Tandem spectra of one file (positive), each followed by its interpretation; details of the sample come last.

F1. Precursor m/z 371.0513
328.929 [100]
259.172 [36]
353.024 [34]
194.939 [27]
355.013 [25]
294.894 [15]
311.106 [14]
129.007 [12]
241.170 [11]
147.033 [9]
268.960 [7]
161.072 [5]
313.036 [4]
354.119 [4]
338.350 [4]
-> Likely metal adduct ion. This scan alone may not settle the call. It comes off at 1698 s.

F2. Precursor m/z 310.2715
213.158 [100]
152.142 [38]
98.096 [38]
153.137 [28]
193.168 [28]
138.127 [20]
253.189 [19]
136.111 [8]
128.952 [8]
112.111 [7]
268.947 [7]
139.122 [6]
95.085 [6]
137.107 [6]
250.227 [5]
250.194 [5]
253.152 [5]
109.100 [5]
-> Tentative composition C19H36NO2+. This scan alone may not settle the call. It comes off at 1701 s.

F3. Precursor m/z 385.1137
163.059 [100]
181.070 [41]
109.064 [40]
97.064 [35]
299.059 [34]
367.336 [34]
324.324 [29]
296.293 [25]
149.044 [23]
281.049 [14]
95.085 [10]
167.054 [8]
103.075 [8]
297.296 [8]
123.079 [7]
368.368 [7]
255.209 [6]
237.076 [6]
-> Low-mass fragments fit 109.064 C7H9O+, 103.075 C5H11O2+, 97.064 C6H9O+, 95.085 C7H11+. It comes off at 1708 s.

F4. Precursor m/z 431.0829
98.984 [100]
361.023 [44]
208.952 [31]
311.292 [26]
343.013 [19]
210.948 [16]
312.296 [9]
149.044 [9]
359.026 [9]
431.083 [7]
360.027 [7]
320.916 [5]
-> Likely metal adduct ion. It comes off at 1709 s.

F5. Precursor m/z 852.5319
184.072 [100] "C5H15NO4P+"
91.054 [22] "C7H7+"
131.084 [22] "C10H11+"
93.069 [19] "C7H9+"
339.287 [19] "C21H39O3+"
95.085 [18] "C7H11+"
119.085 [17] "C9H11+"
105.069 [15] "C8H9+"
121.100 [15] "C9H13+"
135.116 [15] "C10H15+"
649.516 [14] "C43H69O4+"
107.085 [14] "C8H11+"
117.069 [13] "C9H9+"
133.100 [11] "C10H13+"
145.100 [10] "C11H13+"
149.131 [9] "C11H17+"
109.101 [9] "C8H13+"
669.474 [8]
-> Tentatively the lipid PS 40:6;O (C46H78NO11P, [M+H]+). It comes off at 1715 s.

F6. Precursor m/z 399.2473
199.071 [100] "C6H16O5P+"
381.312 [44]
143.009 [33] "C2H8O5P+"
191.105 [32] "C12H15O2+"
173.095 [24] "C12H13O+"
98.984 [23] "H4O4P+"
95.085 [21] "C7H11+"
109.100 [17] "C8H13+"
101.096 [17] "C6H13O+"
269.188 [13]
353.318 [12]
123.116 [12] "C9H15+"
399.244 [11] "precursor"
124.999 [10] "C2H6O4P+"
299.157 [9]
135.116 [9] "C10H15+"
111.043 [9] "C6H7O2+"
341.282 [9]
-> [M+H]+ of C18H39O7P; best candidate, uncertain: Tri(butoxyethyl)phosphate, CCCCOCCOP(=O)(OCCOCCCC)OCCOCCCC. Likely class: Organic phosphoric acids and derivatives. It comes off at 1724 s.
Candidates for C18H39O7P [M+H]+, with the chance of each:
  Tri(butoxyethyl)phosphate, CCCCOCCOP(=O)(OCCOCCCC)OCCOCCCC, p=0.63
  tris[1-(2-methylpropoxy)ethyl] phosphate, CC(C)COC(C)OP(=O)(OC(C)OCC(C)C)OC(C)OCC(C)C, p=0.12
  other, p=0.25

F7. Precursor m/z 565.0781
195.034 [100]
184.072 [37] "C5H15NO4P+"
371.052 [29] "C14H17N2O6P2+"
329.005 [19]
104.106 [11] "C5H14NO+"
116.967 [10]
310.997 [8] "C7H7N2O12+"
124.109 [6]
262.212 [6]
520.966 [6]
268.948 [5]
509.941 [5]
138.175 [5]
500.216 [4]
271.093 [4] "C9H20O7P+"
257.254 [4]
-> Tentatively dTDP-D-glucose, Cc1cn(C2CC(O)C(COP(=O)(O)OP(=O)(O)OC3OC(CO)C(O)C(O)C3O)O2)c(=O)[nH]c1=O or a related isomer (C16H26N2O16P2, [M+H]+). This scan alone may not settle the call. It comes off at 1747 s.
Candidates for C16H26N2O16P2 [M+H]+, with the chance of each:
  dTDP-D-glucose, Cc1cn(C2CC(O)C(COP(=O)(O)OP(=O)(O)OC3OC(CO)C(O)C(O)C3O)O2)c(=O)[nH]c1=O, p=0.27
  other, p=0.73

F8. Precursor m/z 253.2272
253.226 [100] "precursor"
196.168 [35] "C12H22NO+ (C3H7N lost)"
236.199 [12] "C15H26NO+ (NH3 lost)"
138.127 [11] "C9H16N+"
178.158 [8] "C12H20N+ (C3H9NO lost)"
98.096 [8] "C6H12N+"
168.983 [6]
235.215 [5] "C15H27N2+ (H2O lost)"
139.111 [5] "C9H15O+"
108.926 [3]
156.137 [2] "C9H18NO+ (C6H11N lost)"
194.153 [2] "C12H20NO+ (C3H9N lost)"
-> C15H29N2O+; most likely C15H28N2O as [M+H]+. No structure assigned. It comes off at 1764 s.

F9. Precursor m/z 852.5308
649.514 [100]
184.072 [76] "C5H15NO4P+"
667.522 [56]
339.286 [50] "C21H39O3+"
385.271 [23]
95.085 [19] "C7H11+"
131.084 [19] "C10H11+"
265.250 [18] "C18H33O+"
121.100 [16] "C9H13+"
135.116 [16] "C10H15+"
109.100 [14] "C8H13+"
93.069 [13] "C7H9+"
119.085 [13] "C9H11+"
107.085 [13] "C8H11+"
247.240 [11] "C18H31+"
149.131 [10] "C11H17+"
91.054 [10] "C7H7+"
97.100 [9] "C7H13+"
-> C46H79NO11P+; most likely C46H78NO11P as [M+H]+. No structure assigned. It comes off at 1777 s.

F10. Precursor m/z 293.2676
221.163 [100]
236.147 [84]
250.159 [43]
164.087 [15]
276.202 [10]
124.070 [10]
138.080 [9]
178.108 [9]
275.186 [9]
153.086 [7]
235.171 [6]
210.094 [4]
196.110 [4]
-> Ion formula C17H33N4+; adduct and structure open. This scan alone may not settle the call. Much of the strong signal is not assigned to this ion. It comes off at 1792 s.

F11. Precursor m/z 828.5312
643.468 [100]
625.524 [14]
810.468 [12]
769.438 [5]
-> C44H79NO11P+; most likely C44H78NO11P as [M+H]+. No structure assigned. Likely class: Glycerophospholipids. This scan alone may not settle the call. It comes off at 1805 s.

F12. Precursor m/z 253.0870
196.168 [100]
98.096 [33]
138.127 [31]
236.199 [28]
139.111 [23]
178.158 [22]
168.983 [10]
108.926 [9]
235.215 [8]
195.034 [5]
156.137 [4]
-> Not annotated. It comes off at 1825 s.

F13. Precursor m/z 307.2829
138.127 [100] "C9H16N+"
178.158 [87] "C12H20N+"
98.096 [55] "C6H12N+"
153.137 [42] "C9H17N2+"
250.226 [36] "C15H28N3+ (C3H7N lost)"
193.168 [18] "C12H21N2+"
179.153 [7] "C11H19N2+"
235.215 [6] "C15H27N2+ (C3H8N2 lost)"
290.258 [6] "C18H32N3+ (NH3 lost)"
195.184 [4] "C12H23N2+"
218.189 [4] "C15H24N+ (C3H11N3 lost)"
139.122 [4] "C8H15N2+"
-> Tentatively CCC1CC(=NN=C2CC(C)(C)NC(C)(C)C2)CC(C)(C)N1 or a related isomer (C18H34N4, [M+H]+). It comes off at 1841 s.
Candidates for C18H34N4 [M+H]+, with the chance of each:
  CC1(C)CC(=NN=C2CC(C)(C)NC(C)(C)C2)CC(C)(C)N1, p=0.22
  CCC1CC(=NN=C2CC(C)(C)NC(C)(C)C2)CC(C)(C)N1, p=0.09
  other, p=0.69

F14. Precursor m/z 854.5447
184.072 [100] "C5H15NO4P+"
651.530 [28]
669.540 [14]
339.287 [10] "C21H39O3+"
387.287 [6] "C25H39O3+"
265.250 [5] "C18H33O+"
95.085 [4] "C7H11+"
121.100 [4] "C9H13+"
109.101 [4] "C8H13+"
-> Probably PS 40:5;O, C46H80NO11P, as [M+H]+. It comes off at 1845 s.

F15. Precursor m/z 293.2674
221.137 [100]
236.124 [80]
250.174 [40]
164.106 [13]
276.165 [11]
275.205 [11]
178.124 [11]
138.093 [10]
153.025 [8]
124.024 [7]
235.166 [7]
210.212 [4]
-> Ion formula C17H33N4+; adduct and structure open. This scan alone may not settle the call. Much of the strong signal is not assigned to this ion. It comes off at 1854 s.

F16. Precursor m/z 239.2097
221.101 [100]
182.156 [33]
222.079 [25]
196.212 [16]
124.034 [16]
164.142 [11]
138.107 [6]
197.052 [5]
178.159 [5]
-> Ion formula C14H27N2O+; adduct and structure open. This scan alone may not settle the call. Much of the strong signal is not assigned to this ion. It comes off at 1862 s.

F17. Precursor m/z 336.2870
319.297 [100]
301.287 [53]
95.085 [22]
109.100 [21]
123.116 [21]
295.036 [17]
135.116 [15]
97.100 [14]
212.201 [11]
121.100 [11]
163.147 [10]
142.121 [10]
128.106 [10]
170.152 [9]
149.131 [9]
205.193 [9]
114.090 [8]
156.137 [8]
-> Ion formula C21H38NO2+; adduct and structure open. It comes off at 1866 s.

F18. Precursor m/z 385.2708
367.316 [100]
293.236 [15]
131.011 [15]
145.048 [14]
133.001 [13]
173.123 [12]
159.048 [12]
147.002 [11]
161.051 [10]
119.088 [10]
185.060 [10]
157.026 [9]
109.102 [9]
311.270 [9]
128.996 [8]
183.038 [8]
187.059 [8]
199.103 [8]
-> Tentative composition C25H37O3+. Much of the strong signal is not assigned to this ion. It comes off at 1868 s.

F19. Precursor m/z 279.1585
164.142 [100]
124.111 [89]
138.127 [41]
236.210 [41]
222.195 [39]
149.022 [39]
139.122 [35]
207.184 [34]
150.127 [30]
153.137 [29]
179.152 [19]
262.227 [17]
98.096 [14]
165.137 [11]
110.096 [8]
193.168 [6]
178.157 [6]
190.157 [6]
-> Tentative composition C16H23O4+. Much of the strong signal is not assigned to this ion. It comes off at 1883 s.

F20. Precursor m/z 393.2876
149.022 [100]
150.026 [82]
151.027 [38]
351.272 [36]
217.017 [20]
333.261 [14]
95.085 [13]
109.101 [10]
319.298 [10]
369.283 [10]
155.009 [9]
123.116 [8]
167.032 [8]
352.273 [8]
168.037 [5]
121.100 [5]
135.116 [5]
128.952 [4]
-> Low-mass fragments fit 123.116 C9H15+, 121.100 C9H13+, 109.101 C8H13+, 95.085 C7H11+. It comes off at 1888 s.

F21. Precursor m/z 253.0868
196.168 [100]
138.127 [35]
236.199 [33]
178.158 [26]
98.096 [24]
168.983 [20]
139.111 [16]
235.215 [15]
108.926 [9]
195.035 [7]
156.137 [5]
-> Low-mass fragments fit 139.111 C9H15O+. It comes off at 1890 s.

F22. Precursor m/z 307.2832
138.127 [100] "C9H16N+"
178.158 [84] "C12H20N+"
250.226 [53] "C15H28N3+ (C3H7N lost)"
153.138 [38] "C9H17N2+"
98.096 [38] "C6H12N+"
193.168 [15] "C12H21N2+"
235.215 [13] "C15H27N2+ (C3H8N2 lost)"
290.258 [10] "C18H32N3+ (NH3 lost)"
179.153 [6] "C11H19N2+"
195.184 [5] "C12H23N2+"
218.189 [5] "C15H24N+ (C3H11N3 lost)"
210.195 [5] "C12H24N3+ (C6H11N lost)"
139.122 [4] "C8H15N2+"
-> Tentatively CCC1CC(=NN=C2CC(C)(C)NC(C)(C)C2)CC(C)(C)N1 or a related isomer (C18H34N4, [M+H]+). It comes off at 1914 s.
Candidates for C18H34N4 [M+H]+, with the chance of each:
  CC1(C)CC(=NN=C2CC(C)(C)NC(C)(C)C2)CC(C)(C)N1, p=0.22
  CCC1CC(=NN=C2CC(C)(C)NC(C)(C)C2)CC(C)(C)N1, p=0.09
  other, p=0.69

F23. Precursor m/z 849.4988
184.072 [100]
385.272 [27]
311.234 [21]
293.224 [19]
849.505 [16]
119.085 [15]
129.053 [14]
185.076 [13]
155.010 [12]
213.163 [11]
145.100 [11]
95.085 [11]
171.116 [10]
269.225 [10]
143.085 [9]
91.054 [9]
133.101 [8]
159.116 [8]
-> Low-mass fragments fit 171.116 C13H15+, 159.116 C12H15+, 145.100 C11H13+, 143.085 C11H11+, 133.101 C10H13+, 119.085 C9H11+, 95.085 C7H11+, 91.054 C7H7+. It comes off at 1948 s.

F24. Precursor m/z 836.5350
184.072 [100] "C5H15NO4P+"
653.599 [18]
207.997 [13]
651.530 [11]
777.591 [6]
146.980 [5]
527.197 [5]
749.495 [5]
-> C46H79NO10P+; most likely C46H78NO10P as [M+H]+. No structure assigned. Likely class: Glycerophospholipids. It comes off at 1973 s.

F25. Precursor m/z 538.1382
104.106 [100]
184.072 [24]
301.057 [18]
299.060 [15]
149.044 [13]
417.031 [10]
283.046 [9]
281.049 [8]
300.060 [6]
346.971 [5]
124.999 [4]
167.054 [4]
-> Low-mass fragments fit 104.106 C5H14NO+. It comes off at 1988 s.

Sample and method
Species: Mus musculus
Sample metadata: strain: C57BL/6J; material: lung; method: LC-MS/MS lipidomics, HSS T3 column, Velos Orbitrap, positive mode
Dataset: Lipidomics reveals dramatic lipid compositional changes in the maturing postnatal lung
Keywords: lipidomics, metabolomics, lung, development, proteomics
